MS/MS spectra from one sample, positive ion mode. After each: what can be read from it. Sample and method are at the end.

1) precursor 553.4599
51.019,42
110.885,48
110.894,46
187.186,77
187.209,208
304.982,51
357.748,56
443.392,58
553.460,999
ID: Ion formula C35H62NaO3+; adduct and structure open. Another ion of the same compound would help confirm this. Elutes at 62.2 min.

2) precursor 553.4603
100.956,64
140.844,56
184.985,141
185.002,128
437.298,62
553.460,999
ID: Ion formula C35H62NaO3+; adduct and structure open. Another ion of the same compound would help confirm this. Elutes at 61.3 min.

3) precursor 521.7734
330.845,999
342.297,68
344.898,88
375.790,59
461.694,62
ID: Reads as inorganic or metal-containing ion. Estimated probability 0.65. Elutes at 63.1 min.

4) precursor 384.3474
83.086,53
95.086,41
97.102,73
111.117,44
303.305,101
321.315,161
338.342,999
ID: Ion formula C23H46NO3+; adduct and structure open. Elutes at 65.0 min.

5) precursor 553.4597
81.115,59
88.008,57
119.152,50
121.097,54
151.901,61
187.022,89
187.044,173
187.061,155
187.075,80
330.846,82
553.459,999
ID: Ion formula C35H62NaO3+; adduct and structure open. Another ion of the same compound would help confirm this. Elutes at 65.4 min.

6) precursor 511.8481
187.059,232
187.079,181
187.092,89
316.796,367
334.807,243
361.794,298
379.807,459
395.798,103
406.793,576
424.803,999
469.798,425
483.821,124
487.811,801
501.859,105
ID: Reads as inorganic or metal-containing ion. Estimated probability 0.80. Elutes at 63.8 min.

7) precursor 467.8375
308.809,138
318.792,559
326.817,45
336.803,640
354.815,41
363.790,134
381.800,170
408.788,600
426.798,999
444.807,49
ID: Reads as inorganic or metal-containing ion. Estimated probability 0.80. Elutes at 60.5 min.

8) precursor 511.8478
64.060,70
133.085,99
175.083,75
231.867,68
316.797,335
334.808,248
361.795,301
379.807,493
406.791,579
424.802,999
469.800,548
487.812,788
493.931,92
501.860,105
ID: Reads as inorganic or metal-containing ion. Estimated probability 0.80. Elutes at 64.9 min.

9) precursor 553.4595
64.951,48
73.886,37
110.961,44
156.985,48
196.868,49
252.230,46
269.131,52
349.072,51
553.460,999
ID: Ion formula C35H62NaO3+; adduct and structure open. Another ion of the same compound would help confirm this. Elutes at 66.9 min.

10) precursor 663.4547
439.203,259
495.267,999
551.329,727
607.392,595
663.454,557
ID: [M+H]+ of C42H63O4P, probably Tris(2,4-di-tert-butylphenyl)phosphate, CC(C)(C)c1ccc(OP(=O)(Oc2ccc(C(C)(C)C)cc2C(C)(C)C)Oc2ccc(C(C)(C)C)cc2C(C)(C)C)c(C(C)(C)C)c1. Elutes at 65.4 min.

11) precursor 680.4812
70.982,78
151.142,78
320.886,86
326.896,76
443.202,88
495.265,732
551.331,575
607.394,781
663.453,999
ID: Ion formula C42H67NO4P+; adduct and structure open. Another ion of the same compound would help confirm this. Elutes at 65.7 min.

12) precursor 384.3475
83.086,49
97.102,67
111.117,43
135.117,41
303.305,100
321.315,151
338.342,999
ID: Ion formula C23H46NO3+; adduct and structure open. Elutes at 62.5 min.

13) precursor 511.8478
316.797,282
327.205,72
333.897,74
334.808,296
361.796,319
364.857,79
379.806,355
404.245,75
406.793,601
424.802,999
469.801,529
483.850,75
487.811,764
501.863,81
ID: Reads as inorganic or metal-containing ion. Estimated probability 0.80. Elutes at 65.3 min.

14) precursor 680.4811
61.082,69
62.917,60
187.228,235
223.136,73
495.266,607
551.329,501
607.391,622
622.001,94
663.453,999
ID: Ion formula C42H67NO4P+; adduct and structure open. Another ion of the same compound would help confirm this. Elutes at 59.5 min.

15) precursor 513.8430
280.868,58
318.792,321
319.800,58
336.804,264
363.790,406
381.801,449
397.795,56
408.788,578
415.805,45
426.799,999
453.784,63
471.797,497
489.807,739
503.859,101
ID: Reads as inorganic or metal-containing ion. Estimated probability 0.80. Elutes at 61.3 min.

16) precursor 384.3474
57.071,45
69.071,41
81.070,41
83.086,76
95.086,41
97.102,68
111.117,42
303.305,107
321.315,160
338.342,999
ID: Ion formula C23H46NO3+; adduct and structure open. Elutes at 59.2 min.

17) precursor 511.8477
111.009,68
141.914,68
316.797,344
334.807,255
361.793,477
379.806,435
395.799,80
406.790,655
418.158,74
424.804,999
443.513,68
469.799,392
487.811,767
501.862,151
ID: Reads as inorganic or metal-containing ion. Estimated probability 0.80. Elutes at 66.7 min.

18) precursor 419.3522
57.071,64 [C4H9+]
71.086,130 [C5H11+]
85.102,79 [C6H13+]
107.050,999 [C7H7O+]
149.024,54
149.060,253 [C9H9O2+]
167.071,58 [C9H11O3+]
ID: C27H47O3+; most likely C27H46O3 as [M+H]+. No structure assigned. Likely class: Fatty Acyls. Estimated probability 0.98. Elutes at 66.4 min.
Possible structures for C27H46O3 [M+H]+ (probability): octadecyl 3-(4-hydroxyphenyl)propanoate, CCCCCCCCCCCCCCCCCCOC(=O)CCc1ccc(O)cc1: 0.29; none of these: 0.71

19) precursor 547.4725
57.071,106 [C4H9+]
107.050,999 [C7H7O+]
149.060,938 [C9H9O2+]
167.071,405 [C9H11O3+]
184.893,146
184.911,114
185.036,70
205.122,88
249.300,76
275.930,66
393.389,65
395.738,74
419.353,573 [C27H47O3+]
475.412,197
ID: Ion formula probably C35H63O4+. The call may need more than this one scan. Estimated probability 0.79. Elutes at 58.8 min.

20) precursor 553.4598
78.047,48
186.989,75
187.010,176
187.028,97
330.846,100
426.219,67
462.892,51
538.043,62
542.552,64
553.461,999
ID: Ion formula C35H62NaO3+; adduct and structure open. Another ion of the same compound would help confirm this. Elutes at 63.0 min.

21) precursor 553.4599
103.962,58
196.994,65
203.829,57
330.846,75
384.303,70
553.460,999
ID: Ion formula C35H62NaO3+; adduct and structure open. Another ion of the same compound would help confirm this. Elutes at 64.2 min.

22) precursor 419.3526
57.071,60 [C4H9+]
71.086,103 [C5H11+]
85.102,97 [C6H13+]
107.050,999 [C7H7O+]
149.024,51
149.060,336 [C9H9O2+]
167.071,43 [C9H11O3+]
ID: C27H47O3+; most likely C27H46O3 as [M+H]+. No structure assigned. Estimated probability 0.97. Elutes at 60.9 min.
Possible structures for C27H46O3 [M+H]+ (probability): octadecyl 3-(4-hydroxyphenyl)propanoate, CCCCCCCCCCCCCCCCCCOC(=O)CCc1ccc(O)cc1: 0.29; none of these: 0.71

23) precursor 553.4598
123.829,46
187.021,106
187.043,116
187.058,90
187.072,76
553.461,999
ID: Ion formula C35H62NaO3+; adduct and structure open. Another ion of the same compound would help confirm this. Elutes at 64.7 min.

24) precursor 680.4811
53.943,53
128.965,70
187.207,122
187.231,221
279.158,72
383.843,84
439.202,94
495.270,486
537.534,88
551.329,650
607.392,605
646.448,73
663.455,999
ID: Ion formula C42H67NO4P+; adduct and structure open. Elutes at 59.1 min.

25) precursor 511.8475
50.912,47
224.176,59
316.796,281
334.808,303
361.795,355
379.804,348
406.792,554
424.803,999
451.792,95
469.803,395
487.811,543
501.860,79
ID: Reads as inorganic or metal-containing ion. Estimated probability 0.80. Elutes at 63.5 min.

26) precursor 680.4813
285.321,74
308.895,68
495.266,528
551.330,506 [C34H48O4P+]
607.392,644 [C38H56O4P+ (C4H11N lost)]
611.711,86
663.456,999 [C42H64O4P+ (NH3 lost)]
ID: [M+NH4]+ of C42H63O4P, probably Tris(2,4-di-tert-butylphenyl)phosphate, CC(C)(C)c1ccc(OP(=O)(Oc2ccc(C(C)(C)C)cc2C(C)(C)C)Oc2ccc(C(C)(C)C)cc2C(C)(C)C)c(C(C)(C)C)c1. Likely class: Organic phosphoric acids and derivatives. Estimated probability 0.72. Elutes at 62.4 min.
Possible structures for C42H63O4P [M+NH4]+ (probability): Tris(2,4-di-tert-butylphenyl)phosphate, CC(C)(C)c1ccc(OP(=O)(Oc2ccc(C(C)(C)C)cc2C(C)(C)C)Oc2ccc(C(C)(C)C)cc2C(C)(C)C)c(C(C)(C)C)c1: 0.72; tris(3,5-ditert-butylphenyl) phosphate, CC(C)(C)c1cc(OP(=O)(Oc2cc(C(C)(C)C)cc(C(C)(C)C)c2)Oc2cc(C(C)(C)C)cc(C(C)(C)C)c2)cc(C(C)(C)C)c1: 0.04; none of these: 0.24

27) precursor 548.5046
57.071,60 [C4H9+]
71.086,43 [C5H11+]
107.050,851 [C7H7O+]
149.060,999 [C9H9O2+]
163.112,113 [C11H15O+]
167.070,445 [C9H11O3+]
205.122,72 [C13H17O2+]
419.352,567
475.415,252
ID: Likely Irganox 1076, CCCCCCCCCCCCCCCCCCOC(=O)CCc1cc(C(C)(C)C)c(O)c(C(C)(C)C)c1 or a close isomer (C35H62O3, [M+NH4]+). Likely class: Fatty Acyls. Estimated probability 0.73. Elutes at 62.5 min.
Possible structures for C35H62O3 [M+NH4]+ (probability): Irganox 1076, CCCCCCCCCCCCCCCCCCOC(=O)CCc1cc(C(C)(C)C)c(O)c(C(C)(C)C)c1: 0.73; octadecyl 3-(2,3-ditert-butyl-4-hydroxyphenyl)propanoate, CCCCCCCCCCCCCCCCCCOC(=O)CCc1ccc(O)c(C(C)(C)C)c1C(C)(C)C: 0.05; none of these: 0.22

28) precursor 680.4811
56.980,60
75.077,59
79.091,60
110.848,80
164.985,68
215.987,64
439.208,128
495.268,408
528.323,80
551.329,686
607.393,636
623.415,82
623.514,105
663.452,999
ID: Ion formula C42H67NO4P+; adduct and structure open. Another ion of the same compound would help confirm this. Elutes at 66.2 min.

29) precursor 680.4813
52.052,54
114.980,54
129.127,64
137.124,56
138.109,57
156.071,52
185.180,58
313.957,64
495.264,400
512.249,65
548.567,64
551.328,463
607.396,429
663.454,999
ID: Ion formula C42H67NO4P+; adduct and structure open. Another ion of the same compound would help confirm this. Elutes at 60.9 min.

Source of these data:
Species: Halapricum desulfurican
MS platform: Q Exactive
Study design: Intact polar lipids of haloarchaea isolated from hypersaline lakes were profiled by LC-MS/MS. Each species or strain was run once, so the design compares organisms without replicates.
Strain: HSR12-1
Material: archaeal cells, intact polar lipids
Data set: Lipidome of archaea From Hypersaline Lakes1
Accession: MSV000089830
